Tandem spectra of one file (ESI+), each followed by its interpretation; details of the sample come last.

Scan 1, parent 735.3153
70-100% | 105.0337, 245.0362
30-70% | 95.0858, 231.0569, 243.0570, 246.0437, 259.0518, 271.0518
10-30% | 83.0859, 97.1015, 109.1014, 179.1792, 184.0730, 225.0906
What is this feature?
By mass alone: 109.1014 C8H13+, 97.1015 C7H13+, 95.0858 C7H11+, 83.0859 C6H11+. No confident formula. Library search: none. RT = 7.3 min

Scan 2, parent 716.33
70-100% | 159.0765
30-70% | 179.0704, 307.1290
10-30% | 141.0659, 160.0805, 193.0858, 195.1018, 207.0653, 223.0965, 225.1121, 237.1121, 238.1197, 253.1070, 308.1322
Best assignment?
By mass alone: 159.0765 C6H11N2O3+, 141.0659 C6H9N2O2+. No confident formula. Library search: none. RT = 7.3 min

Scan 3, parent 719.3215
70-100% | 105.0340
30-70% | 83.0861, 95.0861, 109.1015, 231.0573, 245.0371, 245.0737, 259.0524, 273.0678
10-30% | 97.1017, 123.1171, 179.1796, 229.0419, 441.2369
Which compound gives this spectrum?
By mass alone: 123.1171 C9H15+, 109.1015 C8H13+, 97.1017 C7H13+, 95.0861 C7H11+, 83.0861 C6H11+. No confident formula. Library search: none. RT = 7.4 min

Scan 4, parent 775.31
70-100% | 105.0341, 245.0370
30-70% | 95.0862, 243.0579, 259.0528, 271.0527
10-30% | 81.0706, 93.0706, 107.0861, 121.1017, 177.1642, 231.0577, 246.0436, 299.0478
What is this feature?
By mass alone: 121.1017 C9H13+, 107.0861 C8H11+, 95.0862 C7H11+, 93.0706 C7H9+, 81.0706 C6H9+. No confident formula. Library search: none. RT = 7.4 min

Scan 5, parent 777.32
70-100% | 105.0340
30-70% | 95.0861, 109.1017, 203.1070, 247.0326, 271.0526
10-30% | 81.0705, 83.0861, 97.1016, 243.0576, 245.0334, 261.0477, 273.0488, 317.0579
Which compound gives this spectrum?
By mass alone: 109.1017 C8H13+, 97.1016 C7H13+, 95.0861 C7H11+, 83.0861 C6H11+, 81.0705 C6H9+. No confident formula. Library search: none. RT = 7.4 min

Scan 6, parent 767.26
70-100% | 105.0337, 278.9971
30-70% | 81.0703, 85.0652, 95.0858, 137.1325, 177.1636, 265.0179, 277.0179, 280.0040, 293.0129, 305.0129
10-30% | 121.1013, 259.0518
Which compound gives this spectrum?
By mass alone: 137.1325 C10H17+, 121.1013 C9H13+, 95.0858 C7H11+, 85.0652 C5H9O+, 81.0703 C6H9+. No confident formula. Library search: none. RT = 7.4 min

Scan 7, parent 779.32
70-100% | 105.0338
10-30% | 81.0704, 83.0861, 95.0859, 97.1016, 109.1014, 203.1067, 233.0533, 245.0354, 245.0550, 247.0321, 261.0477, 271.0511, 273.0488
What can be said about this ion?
By mass alone: 109.1014 C8H13+, 97.1016 C7H13+, 95.0859 C7H11+, 83.0861 C6H11+, 81.0704 C6H9+. No confident formula. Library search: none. RT = 7.4 min

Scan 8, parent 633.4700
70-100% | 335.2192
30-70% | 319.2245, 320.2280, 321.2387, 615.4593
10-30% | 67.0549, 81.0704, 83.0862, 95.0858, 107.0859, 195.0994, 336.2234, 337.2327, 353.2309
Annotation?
By mass alone: 107.0859 C8H11+, 95.0858 C7H11+, 83.0862 C6H11+, 81.0704 C6H9+, 67.0549 C5H7+. No confident formula. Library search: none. RT = 7.5 min

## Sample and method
Source: Euphorbiaceae
Acquired on: Q-Exactive Plus
Preparation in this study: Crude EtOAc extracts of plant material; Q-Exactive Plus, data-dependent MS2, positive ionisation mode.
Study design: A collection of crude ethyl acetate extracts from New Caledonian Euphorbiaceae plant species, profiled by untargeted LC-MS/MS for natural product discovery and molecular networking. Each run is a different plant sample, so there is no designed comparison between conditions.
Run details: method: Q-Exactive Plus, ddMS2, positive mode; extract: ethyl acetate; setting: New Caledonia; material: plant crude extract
Study: New Caledonian Euphorbiaceae part1
MassIVE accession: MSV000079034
